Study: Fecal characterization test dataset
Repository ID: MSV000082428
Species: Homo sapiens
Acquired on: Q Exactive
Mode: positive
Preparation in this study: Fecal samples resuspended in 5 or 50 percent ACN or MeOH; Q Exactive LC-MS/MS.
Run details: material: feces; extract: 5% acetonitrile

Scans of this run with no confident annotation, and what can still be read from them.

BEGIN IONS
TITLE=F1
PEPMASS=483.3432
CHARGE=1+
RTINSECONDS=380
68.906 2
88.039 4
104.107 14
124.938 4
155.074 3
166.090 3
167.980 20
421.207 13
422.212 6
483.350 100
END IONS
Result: By mass alone: 104.107 C5H14NO+, 88.039 C3H6NO2+. No confident formula. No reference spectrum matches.

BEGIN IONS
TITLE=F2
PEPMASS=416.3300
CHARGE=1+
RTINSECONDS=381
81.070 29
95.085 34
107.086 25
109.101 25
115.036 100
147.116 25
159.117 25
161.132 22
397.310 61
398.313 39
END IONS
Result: By mass alone: 161.132 C12H17+, 159.117 C12H15+, 147.116 C11H15+, 109.101 C8H13+, 107.086 C8H11+, 95.085 C7H11+, 81.070 C6H9+. No confident formula. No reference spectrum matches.

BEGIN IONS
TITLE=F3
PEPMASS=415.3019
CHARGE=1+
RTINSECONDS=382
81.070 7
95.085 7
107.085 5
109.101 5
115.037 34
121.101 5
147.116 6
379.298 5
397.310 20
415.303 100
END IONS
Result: By mass alone: 121.101 C9H13+, 109.101 C8H13+, 107.085 C8H11+, 95.085 C7H11+, 81.070 C6H9+. No confident formula. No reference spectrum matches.

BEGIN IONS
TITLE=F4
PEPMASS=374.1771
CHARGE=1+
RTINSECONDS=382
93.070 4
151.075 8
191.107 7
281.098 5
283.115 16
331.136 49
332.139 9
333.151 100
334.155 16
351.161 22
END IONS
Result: Reads as metal adduct ion. (p = 0.58)

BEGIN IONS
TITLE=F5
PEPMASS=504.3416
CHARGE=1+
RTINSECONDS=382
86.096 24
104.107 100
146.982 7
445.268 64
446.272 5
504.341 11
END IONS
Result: A weak lead: LPC O-16:0, C24H52NO6P, [M+Na]+. (p = 0.64).
Fragment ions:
- 504.341 = C24H52NNaO6P+ (precursor)
- 445.268 = C21H43NaO6P+ loss of C3H9N
- 146.982 = C2H5NaO4P+
- 104.107 = C5H14NO+
- 86.096 = C5H12N+

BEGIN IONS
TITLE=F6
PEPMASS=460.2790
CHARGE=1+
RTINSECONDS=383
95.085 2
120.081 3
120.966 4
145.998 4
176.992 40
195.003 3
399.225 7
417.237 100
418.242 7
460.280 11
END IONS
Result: A weak lead: LPE O-16:1, C21H44NO6P, [M+Na]+. (p = 0.54).
Fragment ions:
- 460.280 = C21H44NNaO6P+ (precursor)
- 417.237 = C19H39NaO6P+ loss of C2H5N
- 399.225 = C19H37NaO5P+ loss of C2H7NO
- 176.992 = C3H7NaO5P+
- 145.998 = C2H6NNaO3P+

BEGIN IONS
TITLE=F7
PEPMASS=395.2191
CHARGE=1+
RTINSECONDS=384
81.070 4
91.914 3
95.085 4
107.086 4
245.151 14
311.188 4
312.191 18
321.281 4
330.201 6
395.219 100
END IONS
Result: Tentative composition C23H32NaO4+. This scan alone may not settle the call.

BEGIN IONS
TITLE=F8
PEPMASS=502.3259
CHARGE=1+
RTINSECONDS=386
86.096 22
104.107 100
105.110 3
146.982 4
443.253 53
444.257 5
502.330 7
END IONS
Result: Ion C24H50NNaO6P+, likely [M+Na]+ of C24H50NO6P; structure open. (p = 1.00).
Fragment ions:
- 502.330 = C24H50NNaO6P+ (precursor)
- 443.253 = C21H41NaO6P+ loss of C3H9N
- 146.982 = C2H5NaO4P+
- 104.107 = C5H14NO+
- 86.096 = C5H12N+

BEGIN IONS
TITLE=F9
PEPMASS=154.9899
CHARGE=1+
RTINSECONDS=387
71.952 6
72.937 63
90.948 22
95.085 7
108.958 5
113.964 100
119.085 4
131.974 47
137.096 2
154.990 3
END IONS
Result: Reads as inorganic or metal-containing ion. (p = 0.80)

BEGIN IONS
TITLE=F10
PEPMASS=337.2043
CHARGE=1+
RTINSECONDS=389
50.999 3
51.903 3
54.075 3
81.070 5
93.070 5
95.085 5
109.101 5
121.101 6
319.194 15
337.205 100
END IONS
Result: Mass differences fit H2O to 319.194. By mass alone: 121.101 C9H13+, 109.101 C8H13+, 95.085 C7H11+, 93.070 C7H9+, 81.070 C6H9+. Candidate ion formulas, none certain: C19H30ClN2O+ (77% of fragment height). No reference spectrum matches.

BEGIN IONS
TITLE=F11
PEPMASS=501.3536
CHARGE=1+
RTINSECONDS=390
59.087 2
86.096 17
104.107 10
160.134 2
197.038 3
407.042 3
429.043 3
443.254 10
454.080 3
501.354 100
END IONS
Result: By mass alone: 104.107 C5H14NO+, 86.096 C5H12N+. No confident formula. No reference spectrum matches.

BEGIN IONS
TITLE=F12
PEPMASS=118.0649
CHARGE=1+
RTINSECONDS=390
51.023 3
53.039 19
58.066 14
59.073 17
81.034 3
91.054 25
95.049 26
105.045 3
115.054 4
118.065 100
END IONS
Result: Composition C8H8N+; not identified further.

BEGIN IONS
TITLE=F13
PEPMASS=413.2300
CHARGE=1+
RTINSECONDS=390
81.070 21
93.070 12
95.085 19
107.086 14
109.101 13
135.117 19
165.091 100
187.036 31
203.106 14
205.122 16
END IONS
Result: Tentative composition C23H34NaO5+. (p = 0.53).
Fragment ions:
- 205.122 = C13H17O2+
- 203.106 = C13H15O2+
- 187.036 = C9H8NaO3+
- 165.091 = C10H13O2+
- 135.117 = C10H15+
- 109.101 = C8H13+
- 107.086 = C8H11+
- 95.085 = C7H11+
- 93.070 = C7H9+
- 81.070 = C6H9+

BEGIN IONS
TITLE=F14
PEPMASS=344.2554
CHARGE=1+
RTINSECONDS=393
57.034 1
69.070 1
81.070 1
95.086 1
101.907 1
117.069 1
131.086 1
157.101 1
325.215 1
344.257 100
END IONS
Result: Tentative composition C20H35NNaO2+. Another ion of the same compound would help confirm this. (p = 0.51).
Fragment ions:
- 344.257 = C20H35NNaO2+ (precursor)
- 157.101 = C12H13+
- 131.086 = C10H11+
- 117.069 = C9H9+
- 95.086 = C7H11+
- 81.070 = C6H9+
- 69.070 = C5H9+
- 57.034 = C3H5O+

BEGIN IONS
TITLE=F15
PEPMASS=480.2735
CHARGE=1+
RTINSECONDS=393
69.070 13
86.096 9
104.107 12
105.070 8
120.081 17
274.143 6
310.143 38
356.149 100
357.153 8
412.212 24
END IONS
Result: Mass differences fit C5H8 to 412.212. Candidate ion formulas, none certain: C29H38NO5+ (83% of fragment height). The first would be C29H37NO5 as [M+H]+. Assuming C29H38NO5+: assigned ions: 412.212 C24H30NO5+, 356.149 C20H22NO5+, 310.143 C19H20NO3+, 274.143 C16H20NO3+, 120.081 C8H10N+, 105.070 C8H9+, 104.107 C5H14NO+, 86.096 C5H12N+, 69.070 C5H9+. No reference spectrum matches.

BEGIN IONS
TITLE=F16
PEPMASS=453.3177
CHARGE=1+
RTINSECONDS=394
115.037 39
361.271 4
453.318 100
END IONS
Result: Ion C24H46NaO6+, likely [M+Na]+ of C24H46O6; structure open. (p = 0.99).
Fragment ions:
- 453.318 = C24H46NaO6+ (precursor)
- 361.271 = C21H38NaO3+ loss of C3H8O3
- 115.037 = C3H8NaO3+

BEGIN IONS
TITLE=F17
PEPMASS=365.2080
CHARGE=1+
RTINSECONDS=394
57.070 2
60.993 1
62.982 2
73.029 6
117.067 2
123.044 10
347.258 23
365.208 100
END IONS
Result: By mass alone: 123.044 C7H7O2+, 73.029 C3H5O2+, 57.070 C4H9+. No confident formula. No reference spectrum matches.

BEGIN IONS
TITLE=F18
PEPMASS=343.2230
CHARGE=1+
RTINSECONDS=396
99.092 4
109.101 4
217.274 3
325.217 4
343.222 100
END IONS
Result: Tentative composition C20H32NaO3+. This scan alone may not settle the call.

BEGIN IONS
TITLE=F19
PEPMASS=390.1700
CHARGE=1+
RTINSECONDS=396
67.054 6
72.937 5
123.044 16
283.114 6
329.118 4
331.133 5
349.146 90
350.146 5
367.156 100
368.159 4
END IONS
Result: By mass alone: 123.044 C7H7O2+, 67.054 C5H7+. No confident formula. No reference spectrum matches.

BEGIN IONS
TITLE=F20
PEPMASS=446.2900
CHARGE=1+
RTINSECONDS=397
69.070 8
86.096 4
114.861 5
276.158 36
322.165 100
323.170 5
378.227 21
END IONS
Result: Mass differences fit C5H8 to 378.227. Candidate ion formulas, none certain: C26H40NO5+ (85% of fragment height). The first would be C26H39NO5 as [M+H]+. Assuming C26H40NO5+: assigned ions: 378.227 C21H32NO5+, 322.165 C17H24NO5+, 276.158 C16H22NO3+, 86.096 C5H12N+, 69.070 C5H9+. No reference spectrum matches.

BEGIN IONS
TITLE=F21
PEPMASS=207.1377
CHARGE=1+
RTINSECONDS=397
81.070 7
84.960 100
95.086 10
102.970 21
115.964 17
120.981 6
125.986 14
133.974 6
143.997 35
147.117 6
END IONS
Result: Composition C13H19O2+; not identified further. This scan alone may not settle the call. Much of the strong signal is not assigned to this ion.

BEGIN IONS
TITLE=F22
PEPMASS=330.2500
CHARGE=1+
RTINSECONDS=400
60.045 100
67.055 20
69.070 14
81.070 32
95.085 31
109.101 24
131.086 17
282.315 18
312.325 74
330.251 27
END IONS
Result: By mass alone: 109.101 C8H13+, 95.085 C7H11+, 81.070 C6H9+, 69.070 C5H9+, 67.055 C5H7+, 60.045 C2H6NO+. No confident formula. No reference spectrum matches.

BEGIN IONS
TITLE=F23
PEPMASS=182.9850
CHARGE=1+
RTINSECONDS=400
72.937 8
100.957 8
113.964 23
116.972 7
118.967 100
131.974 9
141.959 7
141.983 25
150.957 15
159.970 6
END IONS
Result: Reads as inorganic or metal-containing ion. (p = 0.80)

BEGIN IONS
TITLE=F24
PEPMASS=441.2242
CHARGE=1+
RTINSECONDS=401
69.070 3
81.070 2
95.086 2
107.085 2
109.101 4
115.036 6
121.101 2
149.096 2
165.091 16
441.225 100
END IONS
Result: Ion C24H34NaO6+, likely [M+Na]+ of C24H34O6; structure open. (p = 0.71).
Fragment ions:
- 441.225 = C24H34NaO6+ (precursor)
- 165.091 = C10H13O2+
- 149.096 = C10H13O+
- 121.101 = C9H13+
- 115.036 = C3H8NaO3+
- 109.101 = C8H13+
- 107.085 = C8H11+
- 95.086 = C7H11+
- 81.070 = C6H9+
- 69.070 = C5H9+

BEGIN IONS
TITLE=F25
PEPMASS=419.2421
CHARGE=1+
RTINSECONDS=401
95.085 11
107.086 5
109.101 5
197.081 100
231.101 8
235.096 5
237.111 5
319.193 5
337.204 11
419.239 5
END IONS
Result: Ion C24H35O6+, likely [M+H]+ of C24H34O6; structure open. Class: Prenol lipids. (p = 0.81).
Possible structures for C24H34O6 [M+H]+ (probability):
- COC1=C(OC)C(=O)C(CC=C(C)CCC=C(C)CCCC(C)C(=O)O)=C(C)C1=O (in silico): 0.11
- not listed: 0.89
Fragment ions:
- 419.239 = C24H35O6+ (precursor)
- 237.111 = C13H17O4+
- 235.096 = C13H15O4+
- 231.101 = C14H15O3+
- 197.081 = C10H13O4+
- 109.101 = C8H13+
- 107.086 = C8H11+
- 95.085 = C7H11+

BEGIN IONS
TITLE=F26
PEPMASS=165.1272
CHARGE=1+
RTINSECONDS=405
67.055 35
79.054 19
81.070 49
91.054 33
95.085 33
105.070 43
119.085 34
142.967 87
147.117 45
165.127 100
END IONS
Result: Composition C11H17O+; not identified further. (p = 1.00).
Fragment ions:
- 165.127 = C11H17O+ (precursor)
- 147.117 = C11H15+ loss of H2O
- 119.085 = C9H11+ loss of C2H6O
- 105.070 = C8H9+ loss of C3H8O
- 95.085 = C7H11+ loss of C4H6O
- 91.054 = C7H7+ loss of C4H10O
- 81.070 = C6H9+ loss of C5H8O
- 79.054 = C6H7+ loss of C5H10O
- 67.055 = C5H7+ loss of C6H10O

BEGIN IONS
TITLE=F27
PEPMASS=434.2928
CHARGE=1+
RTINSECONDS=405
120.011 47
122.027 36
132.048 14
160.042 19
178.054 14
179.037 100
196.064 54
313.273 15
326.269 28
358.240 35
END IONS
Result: [M+H]+ of C22H43NO5S; a weak lead is CCCCCCCCCCCCCCCC(=O)NC(CSCC(O)CO)C(=O)O or something close to it. Class: Carboxylic acids and derivatives. (p = 0.51).
Possible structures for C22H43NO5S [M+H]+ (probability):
- CCCCCCCCCCCCCCCC(=O)NC(CSCC(O)CO)C(=O)O: 0.51
- CCCCCCCCCCCCCCCC(=O)NC(CSC(CO)CO)C(=O)O: 0.09
- not listed: 0.40
Fragment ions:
- 358.240 = C19H36NO3S+ loss of C3H8O2
- 326.269 = C19H36NO3+
- 313.273 = C19H37O3+
- 196.064 = C6H14NO4S+
- 179.037 = C6H11O4S+
- 178.054 = C6H12NO3S+
- 160.042 = C6H10NO2S+
- 132.048 = C5H10NOS+
- 122.027 = C3H8NO2S+
- 120.011 = C3H6NO2S+

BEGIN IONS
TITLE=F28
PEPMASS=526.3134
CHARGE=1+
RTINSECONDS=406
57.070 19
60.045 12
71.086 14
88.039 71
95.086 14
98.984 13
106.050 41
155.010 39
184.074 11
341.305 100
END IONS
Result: A weak lead: LPS 18:0, C24H48NO9P, [M+H]+. (p = 0.69).
Fragment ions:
- 341.305 = C21H41O3+
- 184.074 = C5H15NO4P+
- 155.010 = C3H8O5P+
- 106.050 = C3H8NO3+
- 98.984 = H4O4P+
- 95.086 = C7H11+
- 88.039 = C3H6NO2+
- 71.086 = C5H11+
- 60.045 = C2H6NO+
- 57.070 = C4H9+

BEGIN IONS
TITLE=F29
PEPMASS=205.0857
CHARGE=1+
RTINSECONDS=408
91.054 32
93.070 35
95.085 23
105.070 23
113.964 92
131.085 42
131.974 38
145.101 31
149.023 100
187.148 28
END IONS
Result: Composition C12H13O3+; not identified further. This scan alone may not settle the call. (p = 0.98).
Possible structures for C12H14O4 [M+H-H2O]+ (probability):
- Monobutyl phthalate, CCCCOC(=O)c1ccccc1C(=O)O: 0.18
- Diethyl phthalate, CCOC(=O)c1ccccc1C(=O)OCC: 0.08
- not listed: 0.74
Fragment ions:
- 149.023 = C8H5O3+ loss of C4H8
- 131.085 = C10H11+ loss of C2H2O3
- 105.070 = C8H9+
- 93.070 = C7H9+
- 91.054 = C7H7+

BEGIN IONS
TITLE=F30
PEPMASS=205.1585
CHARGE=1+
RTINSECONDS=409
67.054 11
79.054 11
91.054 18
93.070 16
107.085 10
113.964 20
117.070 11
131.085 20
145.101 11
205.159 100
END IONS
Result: Composition C14H21O+; not identified further. (p = 1.00).
Fragment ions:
- 205.159 = C14H21O+ (precursor)
- 145.101 = C11H13+ loss of C3H8O
- 131.085 = C10H11+ loss of C4H10O
- 117.070 = C9H9+ loss of C5H12O
- 107.085 = C8H11+ loss of C6H10O
- 93.070 = C7H9+
- 91.054 = C7H7+
- 79.054 = C6H7+
- 67.054 = C5H7+

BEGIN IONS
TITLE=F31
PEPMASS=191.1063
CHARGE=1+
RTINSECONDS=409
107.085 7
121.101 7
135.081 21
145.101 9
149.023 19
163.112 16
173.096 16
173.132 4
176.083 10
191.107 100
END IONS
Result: Ion C12H15O2+, likely [M+H]+ of C12H14O2; structure open. (p = 0.79).
Fragment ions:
- 191.107 = C12H15O2+ (precursor)
- 176.083 = C11H12O2+•
- 173.096 = C12H13O+ loss of H2O
- 163.112 = C11H15O+ loss of CO
- 145.101 = C11H13+ loss of CH2O2
- 135.081 = C9H11O+ loss of C3H4O
- 121.101 = C9H13+ loss of C3H2O2
- 107.085 = C8H11+ loss of C4H4O2

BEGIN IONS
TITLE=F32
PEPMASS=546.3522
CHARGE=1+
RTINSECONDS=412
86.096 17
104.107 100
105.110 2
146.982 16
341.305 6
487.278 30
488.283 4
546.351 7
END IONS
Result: Ion C26H54NNaO7P+, likely [M+Na]+ of C26H54NO7P; structure open. (p = 0.98).
Fragment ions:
- 546.351 = C26H54NNaO7P+ (precursor)
- 487.278 = C23H45NaO7P+ loss of C3H9N
- 341.305 = C21H41O3+
- 146.982 = C2H5NaO4P+
- 104.107 = C5H14NO+
- 86.096 = C5H12N+

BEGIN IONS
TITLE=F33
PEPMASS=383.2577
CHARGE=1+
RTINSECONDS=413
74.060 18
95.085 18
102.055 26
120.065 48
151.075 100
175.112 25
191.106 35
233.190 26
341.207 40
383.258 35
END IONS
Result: Tentative composition C25H35O3+. (p = 0.90).
Fragment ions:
- 383.258 = C25H35O3+ (precursor)
- 233.190 = C16H25O+
- 191.106 = C12H15O2+
- 175.112 = C12H15O+
- 151.075 = C9H11O2+
- 95.085 = C7H11+

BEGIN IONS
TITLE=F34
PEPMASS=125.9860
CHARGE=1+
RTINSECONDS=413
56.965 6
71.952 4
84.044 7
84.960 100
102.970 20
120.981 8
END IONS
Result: Reads as calcium adduct ion (CaC3H4NO2+). (p = 0.65)
